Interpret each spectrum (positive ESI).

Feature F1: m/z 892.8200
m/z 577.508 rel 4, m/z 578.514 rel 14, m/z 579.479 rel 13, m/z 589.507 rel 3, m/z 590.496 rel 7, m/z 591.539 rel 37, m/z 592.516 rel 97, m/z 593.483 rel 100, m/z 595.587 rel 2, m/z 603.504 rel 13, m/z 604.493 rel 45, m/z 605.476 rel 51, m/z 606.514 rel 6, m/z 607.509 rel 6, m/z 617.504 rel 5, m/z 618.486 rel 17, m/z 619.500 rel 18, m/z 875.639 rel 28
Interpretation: Tentative composition C56H108NO6+. The selected precursor is its M+2 isotope peak. Eluted at 28.3 min.

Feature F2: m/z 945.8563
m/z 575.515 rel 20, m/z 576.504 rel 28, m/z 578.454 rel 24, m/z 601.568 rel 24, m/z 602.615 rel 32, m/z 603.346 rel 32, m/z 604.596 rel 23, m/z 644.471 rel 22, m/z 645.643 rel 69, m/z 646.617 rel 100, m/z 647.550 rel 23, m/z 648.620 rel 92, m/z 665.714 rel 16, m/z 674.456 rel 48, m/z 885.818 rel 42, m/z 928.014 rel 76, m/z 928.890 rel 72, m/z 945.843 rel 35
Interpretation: Ion formula C59H113N2O6+; adduct and structure open. Another ion of the same compound would help confirm this. Eluted at 28.6 min.

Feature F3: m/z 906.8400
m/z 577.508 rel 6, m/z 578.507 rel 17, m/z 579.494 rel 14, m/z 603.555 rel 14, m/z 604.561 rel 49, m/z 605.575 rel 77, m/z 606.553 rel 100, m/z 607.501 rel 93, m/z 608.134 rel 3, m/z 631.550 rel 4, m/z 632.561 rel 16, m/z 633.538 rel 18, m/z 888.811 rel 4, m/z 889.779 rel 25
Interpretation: Tentative composition C57H110NO6+. The selected precursor is its M+2 isotope peak. Eluted at 28.5 min.

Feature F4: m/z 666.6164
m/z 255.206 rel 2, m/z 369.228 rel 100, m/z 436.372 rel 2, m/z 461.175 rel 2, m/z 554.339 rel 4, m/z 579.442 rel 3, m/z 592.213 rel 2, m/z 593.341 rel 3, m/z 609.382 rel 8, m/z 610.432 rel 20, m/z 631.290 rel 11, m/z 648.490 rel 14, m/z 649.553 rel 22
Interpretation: Tentative composition C45H80NO2+. This scan alone may not settle the call. Some main peaks are unassigned, so the spectrum may be mixed. Eluted at 28.8 min.

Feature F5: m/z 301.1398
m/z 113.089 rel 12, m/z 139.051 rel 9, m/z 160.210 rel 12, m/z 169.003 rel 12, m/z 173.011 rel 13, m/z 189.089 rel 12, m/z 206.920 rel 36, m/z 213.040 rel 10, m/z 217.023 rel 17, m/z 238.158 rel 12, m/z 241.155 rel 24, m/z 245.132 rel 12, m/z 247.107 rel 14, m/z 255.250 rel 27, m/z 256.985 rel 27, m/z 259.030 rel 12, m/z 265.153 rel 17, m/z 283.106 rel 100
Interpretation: Tentative composition C16H22NaO4+. This scan alone may not settle the call. Eluted at 28.8 min.

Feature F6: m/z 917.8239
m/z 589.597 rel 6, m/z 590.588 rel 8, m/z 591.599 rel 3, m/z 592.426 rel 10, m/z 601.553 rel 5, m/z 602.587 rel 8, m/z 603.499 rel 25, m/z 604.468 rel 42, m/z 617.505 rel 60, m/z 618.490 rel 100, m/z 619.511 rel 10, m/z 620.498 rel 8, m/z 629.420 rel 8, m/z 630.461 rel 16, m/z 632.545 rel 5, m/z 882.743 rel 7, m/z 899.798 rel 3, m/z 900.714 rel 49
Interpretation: Tentative composition C57H109N2O6+. Another ion of the same compound would help confirm this. Eluted at 28.2 min.

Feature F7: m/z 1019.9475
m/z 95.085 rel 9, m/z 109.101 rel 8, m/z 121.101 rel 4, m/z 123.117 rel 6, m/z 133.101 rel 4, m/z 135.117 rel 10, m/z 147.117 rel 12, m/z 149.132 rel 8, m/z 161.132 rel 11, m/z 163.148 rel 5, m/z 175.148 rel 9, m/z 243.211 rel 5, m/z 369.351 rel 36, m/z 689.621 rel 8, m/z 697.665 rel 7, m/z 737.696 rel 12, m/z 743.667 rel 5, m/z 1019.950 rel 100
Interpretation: Ion C72H123O2+, likely [M+H]+ of C72H122O2; structure open. This scan alone may not settle the call. Eluted at 29.0 min.
Annotated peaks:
  95.085: C7H11+
  109.101: C8H13+
  121.101: C9H13+
  123.117: C9H15+
  133.101: C10H13+
  135.117: C10H15+
  147.117: C11H15+
  149.132: C11H17+
  161.132: C12H17+
  163.148: C12H19+
  175.148: C13H19+
  243.211: C18H27+
  369.351: C27H45+
  689.621: C48H81O2+
  697.665: C51H85+
  737.696: C54H89+
  743.667: C52H87O2+
  1019.950: precursor
Candidates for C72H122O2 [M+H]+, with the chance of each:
  CC(C)CCCC(C)C1CCC2C3CC=C4CC(CCCCCCCCC=CCCCCCCCC(=O)OC5CCC6(C)C(=CCC7C6CCC6(C)C(C(C)CCCC(C)C)CCC76)C5)CCC4(C)C3CCC12C (0.25)
  other (0.75)

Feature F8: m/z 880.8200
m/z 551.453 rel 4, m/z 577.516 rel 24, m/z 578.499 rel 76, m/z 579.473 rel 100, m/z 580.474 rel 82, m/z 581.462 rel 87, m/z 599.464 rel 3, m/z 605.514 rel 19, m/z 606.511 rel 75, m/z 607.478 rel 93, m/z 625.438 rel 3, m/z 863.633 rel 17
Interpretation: Tentative composition C55H108NO6+. The selected precursor is its M+2 isotope peak. Eluted at 28.7 min.

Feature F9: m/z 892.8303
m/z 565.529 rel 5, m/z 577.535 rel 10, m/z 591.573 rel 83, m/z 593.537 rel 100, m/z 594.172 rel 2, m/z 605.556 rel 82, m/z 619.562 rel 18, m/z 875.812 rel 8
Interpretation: Tentative composition C56H110NO6+. Eluted at 28.8 min.

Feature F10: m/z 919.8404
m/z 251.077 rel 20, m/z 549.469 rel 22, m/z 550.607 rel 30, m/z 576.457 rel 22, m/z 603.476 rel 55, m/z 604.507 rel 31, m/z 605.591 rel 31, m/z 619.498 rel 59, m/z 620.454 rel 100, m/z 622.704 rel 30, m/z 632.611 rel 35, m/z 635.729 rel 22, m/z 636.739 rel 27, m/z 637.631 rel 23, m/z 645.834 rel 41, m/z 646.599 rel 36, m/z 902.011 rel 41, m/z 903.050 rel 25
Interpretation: Tentative composition C57H111N2O6+. Another ion of the same compound would help confirm this. Some main peaks are unassigned, so the spectrum may be mixed. Eluted at 28.6 min.

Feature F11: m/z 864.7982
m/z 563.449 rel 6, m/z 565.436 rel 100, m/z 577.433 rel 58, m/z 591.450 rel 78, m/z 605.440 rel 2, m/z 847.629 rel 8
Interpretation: Tentative composition C54H106NO6+. This scan alone may not settle the call. Some main peaks are unassigned, so the spectrum may be mixed. Eluted at 28.2 min.

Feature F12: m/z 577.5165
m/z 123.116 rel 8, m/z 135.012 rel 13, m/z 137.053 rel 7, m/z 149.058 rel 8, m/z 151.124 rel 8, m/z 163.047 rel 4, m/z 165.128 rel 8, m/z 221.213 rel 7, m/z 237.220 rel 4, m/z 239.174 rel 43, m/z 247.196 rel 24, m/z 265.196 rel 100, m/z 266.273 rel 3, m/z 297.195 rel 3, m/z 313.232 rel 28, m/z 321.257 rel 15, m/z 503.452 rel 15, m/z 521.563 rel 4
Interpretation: Tentative composition C37H69O4+. This scan alone may not settle the call. Eluted at 28.2 min.

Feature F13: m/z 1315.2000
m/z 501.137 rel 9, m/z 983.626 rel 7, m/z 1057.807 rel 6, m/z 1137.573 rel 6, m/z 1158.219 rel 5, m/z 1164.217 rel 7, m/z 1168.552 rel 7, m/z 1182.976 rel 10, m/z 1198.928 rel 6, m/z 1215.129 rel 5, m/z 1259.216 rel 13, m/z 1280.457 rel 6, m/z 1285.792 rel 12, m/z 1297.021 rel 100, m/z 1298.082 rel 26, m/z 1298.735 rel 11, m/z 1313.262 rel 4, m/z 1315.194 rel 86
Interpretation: Ion formula C90H156NO4+; adduct and structure open. Another ion of the same compound would help confirm this. Some main peaks are unassigned, so the spectrum may be mixed. Eluted at 28.3 min.

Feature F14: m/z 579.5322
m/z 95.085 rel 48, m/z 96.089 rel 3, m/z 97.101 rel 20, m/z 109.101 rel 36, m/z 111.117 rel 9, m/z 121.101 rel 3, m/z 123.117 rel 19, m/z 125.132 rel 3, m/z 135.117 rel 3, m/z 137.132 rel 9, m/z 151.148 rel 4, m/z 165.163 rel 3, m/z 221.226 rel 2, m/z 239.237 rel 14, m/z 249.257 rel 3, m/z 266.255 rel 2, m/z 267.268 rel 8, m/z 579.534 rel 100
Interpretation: Tentative composition C37H71O4+. Eluted at 28.6 min.
Annotated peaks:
  95.085: C7H11+
  97.101: C7H13+
  109.101: C8H13+
  111.117: C8H15+
  121.101: C9H13+
  123.117: C9H15+
  125.132: C9H17+
  135.117: C10H15+
  137.132: C10H17+
  151.148: C11H19+
  165.163: C12H21+
  221.226: C16H29+
  239.237: C16H31O+
  249.257: C18H33+
  267.268: C18H35O+
  579.534: precursor

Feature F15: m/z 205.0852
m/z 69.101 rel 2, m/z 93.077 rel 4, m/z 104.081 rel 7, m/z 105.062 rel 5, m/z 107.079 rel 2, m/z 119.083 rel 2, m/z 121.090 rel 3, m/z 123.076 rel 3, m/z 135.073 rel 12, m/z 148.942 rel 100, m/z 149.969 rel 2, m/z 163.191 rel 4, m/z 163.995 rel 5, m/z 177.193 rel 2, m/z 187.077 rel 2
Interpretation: Ion formula C12H13O3+; adduct and structure open. This scan alone may not settle the call. Some main peaks are unassigned, so the spectrum may be mixed. Eluted at 28.9 min.

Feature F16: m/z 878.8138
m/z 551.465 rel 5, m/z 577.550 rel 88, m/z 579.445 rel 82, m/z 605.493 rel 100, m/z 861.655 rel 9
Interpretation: Tentative composition C55H108NO6+. Some main peaks are unassigned, so the spectrum may be mixed. Eluted at 28.5 min.

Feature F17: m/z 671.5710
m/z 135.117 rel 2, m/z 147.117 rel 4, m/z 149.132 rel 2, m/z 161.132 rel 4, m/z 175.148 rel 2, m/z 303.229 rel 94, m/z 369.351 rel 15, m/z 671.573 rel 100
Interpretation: Tentatively the lipid CE 18:2 (C45H76O2, [M+Na]+). Eluted at 28.5 min.
Annotated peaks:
  147.117: C11H15+
  161.132: C12H17+
  303.229: C18H32NaO2+
  369.351: C27H45+
  671.573: precursor

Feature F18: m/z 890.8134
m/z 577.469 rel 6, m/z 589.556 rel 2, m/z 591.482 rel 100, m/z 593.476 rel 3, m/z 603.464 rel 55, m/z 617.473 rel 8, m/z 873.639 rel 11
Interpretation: Tentative composition C56H108NO6+. This scan alone may not settle the call. Eluted at 28.2 min.

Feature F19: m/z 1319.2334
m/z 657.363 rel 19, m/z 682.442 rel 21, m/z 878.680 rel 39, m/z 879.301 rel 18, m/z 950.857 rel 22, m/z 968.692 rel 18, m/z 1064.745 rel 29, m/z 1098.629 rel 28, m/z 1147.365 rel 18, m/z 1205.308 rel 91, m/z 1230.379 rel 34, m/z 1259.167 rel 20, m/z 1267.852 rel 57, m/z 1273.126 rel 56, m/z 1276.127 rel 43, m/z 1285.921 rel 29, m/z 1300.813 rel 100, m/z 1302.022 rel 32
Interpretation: Ion formula C90H160NO4+; adduct and structure open. Another ion of the same compound would help confirm this. Some main peaks are unassigned, so the spectrum may be mixed. Eluted at 29.0 min.

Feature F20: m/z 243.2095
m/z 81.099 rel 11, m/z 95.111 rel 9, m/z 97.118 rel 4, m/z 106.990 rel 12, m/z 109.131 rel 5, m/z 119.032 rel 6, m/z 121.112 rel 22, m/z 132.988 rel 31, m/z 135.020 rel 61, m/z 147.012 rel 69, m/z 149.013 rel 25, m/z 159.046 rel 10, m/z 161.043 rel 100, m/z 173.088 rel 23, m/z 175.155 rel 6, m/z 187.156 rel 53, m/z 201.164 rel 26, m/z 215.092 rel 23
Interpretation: Tentative composition C18H27+. This scan alone may not settle the call. Some main peaks are unassigned, so the spectrum may be mixed. Eluted at 28.4 min.

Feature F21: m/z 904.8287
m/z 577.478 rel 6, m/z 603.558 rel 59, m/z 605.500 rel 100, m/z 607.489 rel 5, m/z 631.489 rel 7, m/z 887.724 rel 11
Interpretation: Tentative composition C57H110NO6+. Eluted at 28.6 min.
Annotated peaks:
  603.558: C39H73NO3+•
  605.500: C37H67NO5+•

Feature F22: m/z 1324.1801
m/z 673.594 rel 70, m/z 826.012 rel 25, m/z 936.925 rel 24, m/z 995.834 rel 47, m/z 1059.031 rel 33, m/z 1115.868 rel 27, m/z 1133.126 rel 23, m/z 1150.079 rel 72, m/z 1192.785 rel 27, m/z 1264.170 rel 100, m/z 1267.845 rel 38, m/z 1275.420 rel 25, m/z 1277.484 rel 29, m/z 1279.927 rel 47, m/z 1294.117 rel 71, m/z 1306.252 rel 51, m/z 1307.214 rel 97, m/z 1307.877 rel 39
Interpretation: Tentative composition C90H156NaO4+. Another ion of the same compound would help confirm this. Eluted at 29.0 min.

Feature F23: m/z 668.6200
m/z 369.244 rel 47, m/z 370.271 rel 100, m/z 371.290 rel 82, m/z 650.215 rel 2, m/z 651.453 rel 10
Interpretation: Tentative composition C41H82NO5+. This scan alone may not settle the call. Some main peaks are unassigned, so the spectrum may be mixed. Eluted at 28.3 min.

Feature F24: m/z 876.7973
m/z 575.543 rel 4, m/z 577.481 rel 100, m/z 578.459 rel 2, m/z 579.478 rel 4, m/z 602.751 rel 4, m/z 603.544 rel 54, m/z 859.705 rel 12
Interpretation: Tentative composition C55H106NO6+. Eluted at 29.0 min.
Annotated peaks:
  577.481: C36H65O5+

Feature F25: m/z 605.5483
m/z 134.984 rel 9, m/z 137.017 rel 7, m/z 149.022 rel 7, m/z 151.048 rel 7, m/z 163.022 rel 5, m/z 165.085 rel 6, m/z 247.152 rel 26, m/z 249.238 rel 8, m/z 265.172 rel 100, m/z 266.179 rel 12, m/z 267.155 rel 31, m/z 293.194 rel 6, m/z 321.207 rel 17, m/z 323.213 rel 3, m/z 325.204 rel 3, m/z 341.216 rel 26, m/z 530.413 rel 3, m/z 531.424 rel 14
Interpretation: Ion formula C39H73O4+; adduct and structure open. This scan alone may not settle the call. Some main peaks are unassigned, so the spectrum may be mixed. Eluted at 28.6 min.

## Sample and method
Source: Homo sapiens
Acquired on: LTQ Velos ETD
Sample: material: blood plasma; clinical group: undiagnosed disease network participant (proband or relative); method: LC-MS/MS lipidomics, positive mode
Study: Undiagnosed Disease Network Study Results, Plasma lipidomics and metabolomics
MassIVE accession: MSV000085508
